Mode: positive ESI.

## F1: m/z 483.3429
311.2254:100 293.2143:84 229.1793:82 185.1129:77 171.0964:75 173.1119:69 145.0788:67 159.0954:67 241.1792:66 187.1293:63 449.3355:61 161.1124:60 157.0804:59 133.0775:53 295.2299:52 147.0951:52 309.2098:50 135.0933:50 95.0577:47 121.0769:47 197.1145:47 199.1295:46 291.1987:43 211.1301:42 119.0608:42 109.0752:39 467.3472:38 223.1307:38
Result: Low-mass fragments fit 119.0608 C7H7N2+, 109.0752 C6H9N2+. Elutes at 4.3 min.

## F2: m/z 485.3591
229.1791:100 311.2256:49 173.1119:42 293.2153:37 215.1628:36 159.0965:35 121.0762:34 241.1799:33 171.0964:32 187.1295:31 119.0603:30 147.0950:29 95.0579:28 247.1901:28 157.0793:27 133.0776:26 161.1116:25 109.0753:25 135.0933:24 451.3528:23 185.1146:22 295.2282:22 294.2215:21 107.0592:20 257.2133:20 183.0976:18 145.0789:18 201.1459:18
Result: Low-mass fragments fit 121.0762 C7H9N2+, 119.0603 C7H7N2+, 109.0753 C6H9N2+. Elutes at 4.3 min.

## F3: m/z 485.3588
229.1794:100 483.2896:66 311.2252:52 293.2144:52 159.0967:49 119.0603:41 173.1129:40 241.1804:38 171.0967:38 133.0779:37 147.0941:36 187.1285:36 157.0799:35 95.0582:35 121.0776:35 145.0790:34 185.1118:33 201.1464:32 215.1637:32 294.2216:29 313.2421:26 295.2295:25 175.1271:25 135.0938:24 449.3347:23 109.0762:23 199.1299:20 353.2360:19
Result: Mass differences fit 2 H2O to 449.3347. Low-mass fragments fit 119.0603 C7H7N2+, 109.0762 C6H9N2+. Elutes at 4.4 min.

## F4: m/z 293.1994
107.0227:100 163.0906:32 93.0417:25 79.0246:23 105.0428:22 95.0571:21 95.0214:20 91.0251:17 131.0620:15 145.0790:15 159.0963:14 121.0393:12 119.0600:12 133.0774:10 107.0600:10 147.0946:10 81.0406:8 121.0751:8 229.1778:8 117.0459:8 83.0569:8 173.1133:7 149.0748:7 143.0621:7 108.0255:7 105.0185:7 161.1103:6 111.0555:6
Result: Low-mass fragments fit 119.0600 C7H7N2+, 111.0555 C5H7N2O+, 107.0600 C6H7N2+. Elutes at 4.4 min.

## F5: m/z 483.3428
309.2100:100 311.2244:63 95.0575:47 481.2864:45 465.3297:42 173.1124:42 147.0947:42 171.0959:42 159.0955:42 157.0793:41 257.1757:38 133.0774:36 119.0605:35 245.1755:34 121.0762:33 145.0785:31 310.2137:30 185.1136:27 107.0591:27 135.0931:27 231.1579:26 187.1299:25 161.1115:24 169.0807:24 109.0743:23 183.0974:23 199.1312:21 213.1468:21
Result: Mass differences fit H2O to 465.3297. Low-mass fragments fit 121.0762 C7H9N2+, 119.0605 C7H7N2+. Elutes at 4.4 min.

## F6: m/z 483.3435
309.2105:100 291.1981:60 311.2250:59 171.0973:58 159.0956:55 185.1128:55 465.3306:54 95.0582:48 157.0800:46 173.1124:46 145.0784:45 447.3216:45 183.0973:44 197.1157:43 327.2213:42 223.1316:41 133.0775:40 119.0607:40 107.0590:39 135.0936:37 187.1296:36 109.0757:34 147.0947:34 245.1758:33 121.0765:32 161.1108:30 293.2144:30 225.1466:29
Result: Tentative composition C26H47N2O6+. The call may need more than this one scan. Elutes at 4.5 min.

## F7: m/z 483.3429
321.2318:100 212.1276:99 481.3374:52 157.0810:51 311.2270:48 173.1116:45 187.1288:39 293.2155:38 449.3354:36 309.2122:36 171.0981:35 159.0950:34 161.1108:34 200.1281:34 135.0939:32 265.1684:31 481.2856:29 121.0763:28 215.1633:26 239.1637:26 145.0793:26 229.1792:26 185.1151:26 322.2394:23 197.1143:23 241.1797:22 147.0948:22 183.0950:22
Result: Low-mass fragments fit 121.0763 C7H9N2+. Elutes at 4.6 min.

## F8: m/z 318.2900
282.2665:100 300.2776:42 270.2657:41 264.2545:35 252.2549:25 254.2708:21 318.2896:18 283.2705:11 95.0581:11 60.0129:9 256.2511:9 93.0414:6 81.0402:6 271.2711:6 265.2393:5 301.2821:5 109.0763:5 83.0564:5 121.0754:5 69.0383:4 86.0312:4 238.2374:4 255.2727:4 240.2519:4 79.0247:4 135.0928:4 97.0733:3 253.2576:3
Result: Mass differences fit H2O to 300.2776. Low-mass fragments fit 109.0763 C6H9N2+. Elutes at 4.7 min.

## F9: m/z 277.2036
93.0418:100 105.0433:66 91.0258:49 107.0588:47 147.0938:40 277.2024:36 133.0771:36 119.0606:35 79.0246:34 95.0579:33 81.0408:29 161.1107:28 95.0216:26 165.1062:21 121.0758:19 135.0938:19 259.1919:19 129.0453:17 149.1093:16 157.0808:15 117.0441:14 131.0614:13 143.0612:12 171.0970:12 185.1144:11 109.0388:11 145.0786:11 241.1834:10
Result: Mass differences fit H2O to 259.1919. Low-mass fragments fit 121.0758 C7H9N2+, 119.0606 C7H7N2+, 117.0441 C7H5N2+. Elutes at 4.7 min.

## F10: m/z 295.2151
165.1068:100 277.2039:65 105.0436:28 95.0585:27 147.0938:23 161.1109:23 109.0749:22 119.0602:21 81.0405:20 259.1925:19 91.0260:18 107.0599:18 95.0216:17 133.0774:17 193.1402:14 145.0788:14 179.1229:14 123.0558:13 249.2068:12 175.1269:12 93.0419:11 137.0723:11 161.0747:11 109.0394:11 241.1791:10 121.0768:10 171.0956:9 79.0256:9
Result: Mass differences fit H2O to 277.2039, 2 H2O to 259.1925. Low-mass fragments fit 119.0602 C7H7N2+, 107.0599 C6H7N2+. Elutes at 4.7 min.

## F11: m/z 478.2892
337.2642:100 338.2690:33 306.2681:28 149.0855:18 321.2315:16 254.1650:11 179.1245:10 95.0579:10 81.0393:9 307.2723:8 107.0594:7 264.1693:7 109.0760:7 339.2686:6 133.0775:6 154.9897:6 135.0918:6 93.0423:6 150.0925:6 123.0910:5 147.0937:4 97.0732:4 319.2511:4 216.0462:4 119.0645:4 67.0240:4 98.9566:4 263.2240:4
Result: Low-mass fragments fit 135.0918 C8H11N2+, 123.0910 C7H11N2+, 109.0760 C6H9N2+. Elutes at 4.8 min.

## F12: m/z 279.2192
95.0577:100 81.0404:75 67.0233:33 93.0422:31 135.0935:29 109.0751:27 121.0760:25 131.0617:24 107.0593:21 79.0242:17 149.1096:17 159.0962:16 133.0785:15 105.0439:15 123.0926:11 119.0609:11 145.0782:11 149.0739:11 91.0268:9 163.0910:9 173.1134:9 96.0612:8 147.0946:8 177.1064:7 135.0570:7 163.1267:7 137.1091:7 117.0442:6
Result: Low-mass fragments fit 123.0926 C7H11N2+, 121.0760 C7H9N2+, 119.0609 C7H7N2+. Elutes at 5.0 min.

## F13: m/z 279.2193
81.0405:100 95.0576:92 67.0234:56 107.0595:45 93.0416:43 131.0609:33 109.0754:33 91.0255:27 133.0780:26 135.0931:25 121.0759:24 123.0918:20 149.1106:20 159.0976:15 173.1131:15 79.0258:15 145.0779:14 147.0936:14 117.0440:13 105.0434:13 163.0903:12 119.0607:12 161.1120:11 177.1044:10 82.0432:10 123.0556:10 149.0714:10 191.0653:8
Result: Low-mass fragments fit 123.0918 C7H11N2+, 123.0556 C6H7N2O+, 121.0759 C7H9N2+, 119.0607 C7H7N2+. Elutes at 5.0 min.

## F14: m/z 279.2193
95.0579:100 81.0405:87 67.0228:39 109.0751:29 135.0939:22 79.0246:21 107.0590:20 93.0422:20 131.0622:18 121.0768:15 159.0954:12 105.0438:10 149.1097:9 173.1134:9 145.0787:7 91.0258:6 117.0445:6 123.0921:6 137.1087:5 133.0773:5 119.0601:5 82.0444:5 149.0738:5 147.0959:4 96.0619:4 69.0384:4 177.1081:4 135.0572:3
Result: Low-mass fragments fit 123.0921 C7H11N2+, 119.0601 C7H7N2+. Elutes at 5.1 min.

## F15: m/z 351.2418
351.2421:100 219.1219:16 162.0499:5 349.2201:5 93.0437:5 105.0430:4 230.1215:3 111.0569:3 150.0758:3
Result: Tentative composition C23H31N2O+. A better scan would help confirm this. Elutes at 5.2 min.

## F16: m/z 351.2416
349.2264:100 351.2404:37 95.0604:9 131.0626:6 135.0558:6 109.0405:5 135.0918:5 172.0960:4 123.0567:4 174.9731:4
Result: Tentative composition C23H31N2O+. A better scan would help confirm this. Elutes at 5.2 min.

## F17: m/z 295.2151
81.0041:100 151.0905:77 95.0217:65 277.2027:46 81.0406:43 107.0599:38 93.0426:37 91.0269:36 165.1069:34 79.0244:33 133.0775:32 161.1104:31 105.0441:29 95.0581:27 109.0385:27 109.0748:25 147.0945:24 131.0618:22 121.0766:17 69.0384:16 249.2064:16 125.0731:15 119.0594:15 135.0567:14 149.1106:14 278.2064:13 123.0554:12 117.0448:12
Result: Low-mass fragments fit 117.0448 C7H5N2+, 107.0599 C6H7N2+, 105.0441 C6H5N2+. Elutes at 5.2 min.

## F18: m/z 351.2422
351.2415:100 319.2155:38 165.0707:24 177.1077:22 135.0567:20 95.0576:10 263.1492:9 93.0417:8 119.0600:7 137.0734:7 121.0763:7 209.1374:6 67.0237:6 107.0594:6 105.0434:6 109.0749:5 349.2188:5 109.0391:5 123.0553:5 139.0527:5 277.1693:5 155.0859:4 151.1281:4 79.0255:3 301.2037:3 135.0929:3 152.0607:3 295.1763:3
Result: Tentative composition C23H31N2O+. A better scan would help confirm this. Elutes at 5.4 min.

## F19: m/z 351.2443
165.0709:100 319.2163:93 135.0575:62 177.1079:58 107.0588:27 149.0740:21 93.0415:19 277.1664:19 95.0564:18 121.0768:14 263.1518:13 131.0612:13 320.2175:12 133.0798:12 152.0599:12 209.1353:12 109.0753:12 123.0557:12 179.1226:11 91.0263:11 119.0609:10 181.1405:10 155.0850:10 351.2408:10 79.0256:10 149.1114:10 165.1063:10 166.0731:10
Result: Tentative composition C23H31N2O+. A better scan would help confirm this. Some main peaks are unassigned, so the spectrum may be mixed. Elutes at 5.4 min.

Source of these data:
Species named by the depositors: Several mushrooms species
Mass spectrometer: impact HD
This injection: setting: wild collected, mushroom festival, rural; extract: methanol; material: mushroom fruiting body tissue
Title: Mount Pisgah Mushrooms 2019 Samples
Accession: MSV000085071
